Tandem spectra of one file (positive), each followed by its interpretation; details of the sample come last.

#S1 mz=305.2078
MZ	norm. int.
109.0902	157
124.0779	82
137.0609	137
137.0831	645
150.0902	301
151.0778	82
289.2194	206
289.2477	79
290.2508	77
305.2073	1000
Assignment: The ion is C17H30NaO3+. Another ion of the same compound would help confirm this. Retention 546 s.

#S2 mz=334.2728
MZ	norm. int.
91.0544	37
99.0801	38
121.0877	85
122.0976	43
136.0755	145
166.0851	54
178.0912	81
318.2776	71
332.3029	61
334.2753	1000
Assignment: The ion is C21H36NO2+. Retention 543 s.

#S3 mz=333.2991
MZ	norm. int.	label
81.0698	311	C6H9+
83.0855	205	C6H11+
93.0696	167	C7H9+
95.0855	1000	C7H11+
97.1016	153	C7H13+
109.1004	264	C8H13+
115.0747	263	C6H11O2+
123.1166	139	C9H15+
137.1330	161	C10H17+
261.2603	145
Assignment: Ion C19H41O4+, likely [M+H]+ of C19H40O4; structure open. Retention 558 s.

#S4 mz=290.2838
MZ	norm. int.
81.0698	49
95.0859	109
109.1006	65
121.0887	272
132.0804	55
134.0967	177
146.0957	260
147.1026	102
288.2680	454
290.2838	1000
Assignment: The ion is C20H36N+. Retention 553 s.

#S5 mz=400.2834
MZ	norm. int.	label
134.0599	57	C8H8NO+
188.1097	30
198.0921	53	C13H12NO+
215.0919	49
216.1023	1000	C13H14NO2+
217.1033	113
382.2802	84
400.2837	895	precursor
Assignment: Tentative composition C25H38NO3+. Retention 541 s.

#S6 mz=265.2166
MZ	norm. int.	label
81.0693	177	C6H9+
85.0282	1000	C4H5O2+
91.0548	104	C7H7+
93.0686	118
95.0493	163	C6H7O+
95.0857	172	C7H11+
107.0854	134	C8H11+
182.1604	151
190.9656	104
207.0455	106
Assignment: Tentative composition C17H29O2+. Retention 546 s.

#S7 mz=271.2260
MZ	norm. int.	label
79.0543	208	C6H7+
81.0695	688	C6H9+
83.0854	549	C6H11+
95.0861	1000	C7H11+
97.1013	410	C7H13+
109.1010	777	C8H13+
111.1209	211
123.1168	249	C9H15+
137.1333	376	C10H17+
193.1954	220	C14H25+ loss of C2H6O3
Assignment: Ion C16H31O3+, likely [M+H]+ of C16H30O3; structure open. Retention 553 s.

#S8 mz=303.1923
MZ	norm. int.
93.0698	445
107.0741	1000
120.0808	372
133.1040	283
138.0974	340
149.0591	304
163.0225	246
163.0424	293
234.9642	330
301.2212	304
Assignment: Small ions: 93.0698 C7H9+. Retention 561 s.

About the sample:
Organism or sample type: Dictyotales
MS platform: UHPLC-ESI-MS qTof
Study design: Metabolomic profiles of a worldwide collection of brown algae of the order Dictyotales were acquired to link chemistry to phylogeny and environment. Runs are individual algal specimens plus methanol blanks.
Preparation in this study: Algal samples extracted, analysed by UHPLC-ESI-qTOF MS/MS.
Dataset: Dictyotales metabolomes and phylogeny project
